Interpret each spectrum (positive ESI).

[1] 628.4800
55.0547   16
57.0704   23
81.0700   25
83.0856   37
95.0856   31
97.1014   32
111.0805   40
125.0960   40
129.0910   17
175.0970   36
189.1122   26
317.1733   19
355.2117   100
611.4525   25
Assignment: Neutral losses: NH3 to 611.4525. Formula candidates: C35H66NO8+ (score 0.70, explains 100%). If right, neutral C35H62O8, [M+NH4]+. Assuming C35H66NO8+: peaks explained: 611.4525 C35H63O8+, 355.2117 C19H31O6+, 317.1733 C19H25O4+, 189.1122 C9H17O4+, 175.0970 C8H15O4+, 129.0910 C7H13O2+, 111.0805 C7H11O+, 97.1014 C7H13+, 95.0856 C7H11+, 83.0856 C6H11+, 81.0700 C6H9+, 57.0704 C4H9+, 55.0547 C4H7+. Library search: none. Observed at 400 s.

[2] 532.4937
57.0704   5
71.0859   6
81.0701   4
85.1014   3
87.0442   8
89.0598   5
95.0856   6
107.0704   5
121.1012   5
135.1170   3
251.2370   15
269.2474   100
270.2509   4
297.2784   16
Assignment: Tentative composition C31H66NO5+. Another ion of the same compound would help confirm this. Observed at 404 s.
Peaks: 269.2474 = C17H33O2+; 251.2370 = C17H31O+; 107.0704 = C4H11O3+; 95.0856 = C7H11+; 87.0442 = C4H7O2+; 81.0701 = C6H9+; 71.0859 = C5H11+; 57.0704 = C4H9+

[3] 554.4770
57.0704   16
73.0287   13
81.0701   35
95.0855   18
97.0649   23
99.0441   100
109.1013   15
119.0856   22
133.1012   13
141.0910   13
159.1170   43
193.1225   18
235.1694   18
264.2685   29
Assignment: Tentative composition C33H64NO5+. Another ion of the same compound would help confirm this. Observed at 398 s.
Peaks: 264.2685 = C18H34N+; 235.1694 = C15H23O2+; 193.1225 = C12H17O2+; 159.1170 = C12H15+; 141.0910 = C8H13O2+; 119.0856 = C9H11+; 109.1013 = C8H13+; 99.0441 = C5H7O2+; 97.0649 = C6H9O+; 95.0855 = C7H11+; 81.0701 = C6H9+; 73.0287 = C3H5O2+; 57.0704 = C4H9+

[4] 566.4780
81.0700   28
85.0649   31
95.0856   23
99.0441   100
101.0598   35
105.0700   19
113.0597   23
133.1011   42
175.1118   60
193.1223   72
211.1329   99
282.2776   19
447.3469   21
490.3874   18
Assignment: Formula candidates: C34H64NO5+ (score 0.75, explains 88%). If right, neutral C34H60O5, [M+NH4]+. Assuming C34H64NO5+: assigned ions: 211.1329 C12H19O3+, 193.1223 C12H17O2+, 175.1118 C12H15O+, 113.0597 C6H9O2+, 105.0700 C8H9+, 101.0598 C5H9O2+, 99.0441 C5H7O2+, 95.0856 C7H11+, 85.0649 C5H9O+, 81.0700 C6H9+. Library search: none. Observed at 398 s.

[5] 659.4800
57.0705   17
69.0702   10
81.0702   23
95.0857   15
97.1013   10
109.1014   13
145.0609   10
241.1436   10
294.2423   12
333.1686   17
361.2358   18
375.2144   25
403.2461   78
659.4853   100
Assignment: Small ions: 145.0609 C5H9N2O3+, 109.1014 C8H13+, 97.1013 C7H13+, 95.0857 C7H11+, 81.0702 C6H9+, 69.0702 C5H9+, 57.0705 C4H9+. Formula: undetermined. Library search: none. Observed at 404 s.

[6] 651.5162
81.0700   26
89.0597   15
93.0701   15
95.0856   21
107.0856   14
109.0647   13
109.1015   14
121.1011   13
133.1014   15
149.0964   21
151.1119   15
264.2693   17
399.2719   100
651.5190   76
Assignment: Small ions: 149.0964 C10H13O+, 109.1015 C8H13+, 107.0856 C8H11+, 95.0856 C7H11+, 93.0701 C7H9+, 89.0597 C4H9O2+, 81.0700 C6H9+. Often a marker: 89.0597 (polyethylene glycol unit); isomers are possible. Formula: undetermined. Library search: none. Observed at 403 s.

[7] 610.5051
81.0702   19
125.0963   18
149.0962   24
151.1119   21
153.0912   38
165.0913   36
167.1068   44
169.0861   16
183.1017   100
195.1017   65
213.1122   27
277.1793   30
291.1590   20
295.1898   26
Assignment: Formula candidates: C36H68NO6+ (score 0.77, explains 100%). Assuming C36H68NO6+: peaks explained: 295.1898 C17H27O4+, 291.1590 C17H23O4+, 277.1793 C17H25O3+, 213.1122 C11H17O4+, 195.1017 C11H15O3+, 183.1017 C10H15O3+, 169.0861 C9H13O3+, 167.1068 C10H15O2+, 165.0913 C10H13O2+, 153.0912 C9H13O2+, 151.1119 C10H15O+, 149.0962 C10H13O+, 81.0702 C6H9+. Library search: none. Observed at 402 s.

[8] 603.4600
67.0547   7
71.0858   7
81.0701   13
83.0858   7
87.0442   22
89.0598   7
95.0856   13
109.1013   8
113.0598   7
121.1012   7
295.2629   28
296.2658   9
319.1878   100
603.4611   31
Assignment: Tentative composition C35H64NaO6+. The call may need more than this one scan. Observed at 404 s.
Peaks: 603.4611 = precursor; 319.1878 = C17H28NaO4+; 295.2629 = C19H35O2+; 113.0598 = C6H9O2+; 109.1013 = C8H13+; 95.0856 = C7H11+; 87.0442 = C4H7O2+; 83.0858 = C6H11+; 81.0701 = C6H9+; 71.0858 = C5H11+; 67.0547 = C5H7+

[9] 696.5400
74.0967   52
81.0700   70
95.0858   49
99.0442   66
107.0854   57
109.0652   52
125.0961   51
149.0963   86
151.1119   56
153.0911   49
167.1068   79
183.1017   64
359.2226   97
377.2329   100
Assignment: Formula candidates: C40H74NO8+ (score 0.81, explains 100%). If right, neutral C40H73NO8, [M+H]+. Assuming C40H74NO8+: main product ions: 377.2329 C22H33O5+, 359.2226 C22H31O4+, 183.1017 C10H15O3+, 167.1068 C10H15O2+, 153.0911 C9H13O2+, 151.1119 C10H15O+, 149.0963 C10H13O+, 109.0652 C7H9O+, 107.0854 C8H11+, 99.0442 C5H7O2+, 95.0858 C7H11+, 81.0700 C6H9+, 74.0967 C4H12N+. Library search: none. Observed at 402 s.

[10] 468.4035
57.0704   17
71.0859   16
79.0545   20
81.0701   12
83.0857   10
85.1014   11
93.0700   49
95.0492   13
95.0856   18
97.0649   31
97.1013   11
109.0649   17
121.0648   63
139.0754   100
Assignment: Formula candidates: C28H54NO4+ (score 0.87, explains 97%). Assuming C28H54NO4+: peaks explained: 139.0754 C8H11O2+, 121.0648 C8H9O+, 109.0649 C7H9O+, 97.1013 C7H13+, 97.0649 C6H9O+, 95.0856 C7H11+, 95.0492 C6H7O+, 93.0700 C7H9+, 85.1014 C6H13+, 83.0857 C6H11+, 81.0701 C6H9+, 79.0545 C6H7+, 71.0859 C5H11+, 57.0704 C4H9+. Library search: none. Observed at 396 s.

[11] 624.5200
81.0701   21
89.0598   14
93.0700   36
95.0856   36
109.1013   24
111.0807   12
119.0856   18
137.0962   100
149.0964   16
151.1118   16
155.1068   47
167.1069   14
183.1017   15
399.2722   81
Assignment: Tentative composition C37H70NO6+. Observed at 398 s.
Peaks: 399.2722 = C22H39O6+; 183.1017 = C10H15O3+; 167.1069 = C10H15O2+; 155.1068 = C9H15O2+; 151.1118 = C10H15O+; 149.0964 = C10H13O+; 137.0962 = C9H13O+; 119.0856 = C9H11+; 111.0807 = C7H11O+; 109.1013 = C8H13+; 95.0856 = C7H11+; 93.0700 = C7H9+; 81.0701 = C6H9+

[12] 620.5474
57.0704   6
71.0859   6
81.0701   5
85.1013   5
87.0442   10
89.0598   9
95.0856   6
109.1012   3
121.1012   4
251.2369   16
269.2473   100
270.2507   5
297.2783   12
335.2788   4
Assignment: Small ions: 95.0856 C7H11+, 89.0598 C4H9O2+, 87.0442 C4H7O2+, 71.0859 C5H11+, 57.0704 C4H9+. Formula candidates: C35H74NO7+ (score 0.18, explains 96%). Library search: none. Observed at 399 s.

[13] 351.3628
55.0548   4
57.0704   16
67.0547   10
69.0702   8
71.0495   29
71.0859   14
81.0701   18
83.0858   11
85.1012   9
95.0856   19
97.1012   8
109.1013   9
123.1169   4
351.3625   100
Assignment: Tentative composition C24H47O+. Observed at 396 s.
Peaks: 351.3625 = precursor; 123.1169 = C9H15+; 109.1013 = C8H13+; 97.1012 = C7H13+; 95.0856 = C7H11+; 85.1012 = C6H13+; 83.0858 = C6H11+; 81.0701 = C6H9+; 71.0859 = C5H11+; 71.0495 = C4H7O+; 69.0702 = C5H9+; 67.0547 = C5H7+; 57.0704 = C4H9+; 55.0548 = C4H7+
Structure candidates for C24H48O2 [M+H-H2O]+, most likely first: 0.08 CCCCCCCCCCCCCCCCCCCCC(=O)CCCO (in silico); 0.03 CCCCCCCCCCCCCCCCCCC(O)CC(=O)CCC (in silico); 0.89 none of these

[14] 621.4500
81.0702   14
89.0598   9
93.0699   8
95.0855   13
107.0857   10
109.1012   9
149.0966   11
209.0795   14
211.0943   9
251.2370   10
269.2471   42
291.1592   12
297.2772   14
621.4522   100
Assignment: Ion C38H62NaO5+, likely [M+Na]+ of C38H62O5; structure open. Another ion of the same compound would help confirm this. Observed at 402 s.
Peaks: 621.4522 = precursor; 291.1592 = C17H23O4+; 269.2471 = C17H33O2+; 251.2370 = C17H31O+; 211.0943 = C9H16NaO4+; 209.0795 = C9H14NaO4+; 149.0966 = C10H13O+; 109.1012 = C8H13+; 107.0857 = C8H11+; 95.0855 = C7H11+; 93.0699 = C7H9+; 81.0702 = C6H9+

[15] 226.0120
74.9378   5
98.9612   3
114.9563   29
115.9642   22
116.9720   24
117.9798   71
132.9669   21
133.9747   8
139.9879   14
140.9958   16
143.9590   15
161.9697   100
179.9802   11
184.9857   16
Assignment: Likely inorganic or metal-containing ion. Observed at 402 s.

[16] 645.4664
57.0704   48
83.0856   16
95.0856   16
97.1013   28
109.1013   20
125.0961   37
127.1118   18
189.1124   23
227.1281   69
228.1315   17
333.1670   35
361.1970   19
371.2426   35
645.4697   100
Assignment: Tentative composition C37H66NaO7+. A better scan would help confirm this. Observed at 398 s.
Peaks: 645.4697 = precursor; 361.1970 = C19H30NaO5+; 333.1670 = C17H26NaO5+; 227.1281 = C12H19O4+; 189.1124 = C9H17O4+; 127.1118 = C8H15O+; 109.1013 = C8H13+; 97.1013 = C7H13+; 95.0856 = C7H11+; 83.0856 = C6H11+; 57.0704 = C4H9+

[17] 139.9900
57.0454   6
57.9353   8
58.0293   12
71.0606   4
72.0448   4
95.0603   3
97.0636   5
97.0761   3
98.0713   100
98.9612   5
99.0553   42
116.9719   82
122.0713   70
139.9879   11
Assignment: Formula: undetermined. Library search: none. Observed at 403 s.

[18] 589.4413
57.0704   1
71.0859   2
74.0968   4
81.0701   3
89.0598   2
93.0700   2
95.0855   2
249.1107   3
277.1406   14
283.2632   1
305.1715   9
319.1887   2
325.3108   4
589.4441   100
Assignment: Small ions: 95.0855 C7H11+, 93.0700 C7H9+, 89.0598 C4H9O2+, 81.0701 C6H9+, 74.0968 C4H12N+, 71.0859 C5H11+, 57.0704 C4H9+. Often a marker: 89.0598 (polyethylene glycol unit); isomers are possible. Formula: undetermined. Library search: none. Observed at 403 s.

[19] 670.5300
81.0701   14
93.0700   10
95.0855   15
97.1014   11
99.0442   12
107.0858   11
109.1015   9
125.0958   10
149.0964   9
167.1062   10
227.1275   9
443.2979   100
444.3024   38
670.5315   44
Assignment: Small ions: 149.0964 C10H13O+, 109.1015 C8H13+, 107.0858 C8H11+, 97.1014 C7H13+, 95.0855 C7H11+, 93.0700 C7H9+, 81.0701 C6H9+. Formula: undetermined. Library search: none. Observed at 396 s.

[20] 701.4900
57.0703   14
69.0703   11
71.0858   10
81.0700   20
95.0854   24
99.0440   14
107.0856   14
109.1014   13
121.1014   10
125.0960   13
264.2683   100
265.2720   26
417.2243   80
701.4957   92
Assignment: Small ions: 109.1014 C8H13+, 107.0856 C8H11+, 95.0854 C7H11+, 81.0700 C6H9+, 71.0858 C5H11+, 69.0703 C5H9+, 57.0703 C4H9+. Formula: undetermined. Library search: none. Observed at 399 s.

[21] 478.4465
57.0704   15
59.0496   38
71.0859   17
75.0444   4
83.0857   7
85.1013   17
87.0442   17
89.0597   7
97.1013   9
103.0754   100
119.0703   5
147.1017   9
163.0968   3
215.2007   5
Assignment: Small ions: 97.1013 C7H13+, 89.0597 C4H9O2+, 87.0442 C4H7O2+, 85.1013 C6H13+, 83.0857 C6H11+, 71.0859 C5H11+, 59.0496 C3H7O+, 57.0704 C4H9+. Formula: undetermined. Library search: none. Observed at 397 s.

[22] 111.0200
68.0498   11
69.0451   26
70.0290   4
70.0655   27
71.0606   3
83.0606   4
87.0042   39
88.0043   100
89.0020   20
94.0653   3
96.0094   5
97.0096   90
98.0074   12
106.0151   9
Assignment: Formula: undetermined. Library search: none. Observed at 398 s.

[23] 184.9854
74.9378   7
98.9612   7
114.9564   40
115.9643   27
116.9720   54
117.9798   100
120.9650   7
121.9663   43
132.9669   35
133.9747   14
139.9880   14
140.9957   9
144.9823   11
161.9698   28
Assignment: Likely inorganic or metal-containing ion. Observed at 400 s.

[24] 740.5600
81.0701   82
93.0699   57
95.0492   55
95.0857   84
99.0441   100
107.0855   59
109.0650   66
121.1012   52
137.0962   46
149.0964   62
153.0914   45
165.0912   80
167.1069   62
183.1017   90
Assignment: Formula candidates: C42H79NO7P+ (score 0.71, explains 96%); C49H74NO4+ (score 0.23, explains 96%). If right, neutral C42H78NO7P, [M+H]+. Assuming C42H79NO7P+: fragment formulas: 183.1017 C10H15O3+, 167.1069 C10H15O2+, 165.0912 C10H13O2+, 153.0914 C9H13O2+, 149.0964 C10H13O+, 137.0962 C9H13O+, 109.0650 C7H9O+, 107.0855 C8H11+, 99.0441 C5H7O2+, 95.0857 C7H11+, 95.0492 C6H7O+, 93.0699 C7H9+, 81.0701 C6H9+. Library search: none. Observed at 398 s.

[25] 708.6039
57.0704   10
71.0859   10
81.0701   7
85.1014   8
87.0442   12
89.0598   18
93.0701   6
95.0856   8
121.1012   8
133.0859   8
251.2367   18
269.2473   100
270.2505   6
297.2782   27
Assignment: Small ions: 95.0856 C7H11+, 93.0701 C7H9+, 89.0598 C4H9O2+, 87.0442 C4H7O2+, 85.1014 C6H13+, 81.0701 C6H9+, 71.0859 C5H11+, 57.0704 C4H9+. Often a marker: 89.0598 (polyethylene glycol unit); isomers are possible. Formula: undetermined. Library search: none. Observed at 396 s.

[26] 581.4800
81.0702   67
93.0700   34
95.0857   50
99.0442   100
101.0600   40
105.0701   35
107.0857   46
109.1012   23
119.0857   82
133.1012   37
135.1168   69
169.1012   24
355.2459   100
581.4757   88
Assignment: Small ions: 169.1012 C13H13+, 135.1168 C10H15+, 119.0857 C9H11+, 109.1012 C8H13+, 107.0857 C8H11+, 105.0701 C8H9+, 101.0600 C5H9O2+, 95.0857 C7H11+, 93.0700 C7H9+, 81.0702 C6H9+. Formula: undetermined. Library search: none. Observed at 404 s.

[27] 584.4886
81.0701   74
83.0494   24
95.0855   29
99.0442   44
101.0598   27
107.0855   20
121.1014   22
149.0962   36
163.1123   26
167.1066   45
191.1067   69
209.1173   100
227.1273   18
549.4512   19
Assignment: Tentative composition C34H66NO6+. Another ion of the same compound would help confirm this. Observed at 397 s.
Peaks: 549.4512 = C34H61O5+ (loss of H2O + NH3); 227.1273 = C12H19O4+; 209.1173 = C12H17O3+; 191.1067 = C12H15O2+; 167.1066 = C10H15O2+; 163.1123 = C11H15O+; 149.0962 = C10H13O+; 107.0855 = C8H11+; 101.0598 = C5H9O2+; 99.0442 = C5H7O2+; 95.0855 = C7H11+; 83.0494 = C5H7O+; 81.0701 = C6H9+

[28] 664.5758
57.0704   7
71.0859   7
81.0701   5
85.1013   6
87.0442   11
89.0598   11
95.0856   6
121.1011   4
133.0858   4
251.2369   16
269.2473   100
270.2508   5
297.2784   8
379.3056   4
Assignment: Small ions: 95.0856 C7H11+, 89.0598 C4H9O2+, 87.0442 C4H7O2+, 85.1013 C6H13+, 71.0859 C5H11+, 57.0704 C4H9+. Formula: undetermined. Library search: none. Observed at 397 s.

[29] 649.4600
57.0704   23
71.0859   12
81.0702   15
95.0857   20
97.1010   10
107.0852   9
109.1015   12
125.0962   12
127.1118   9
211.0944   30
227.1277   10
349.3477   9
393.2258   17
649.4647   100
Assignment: Small ions: 109.1015 C8H13+, 107.0852 C8H11+, 97.1010 C7H13+, 95.0857 C7H11+, 81.0702 C6H9+, 71.0859 C5H11+, 57.0704 C4H9+. Formula: undetermined. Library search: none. Observed at 400 s.

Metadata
Species: Homo sapiens
MS platform: Q Exactive
Clinical group: healthy
Method: C18 positive ESI, Q Exactive
Extract: ethanol-water (9:1)
Material: oral cavity
Study: Amerindians UrbanizationGradient
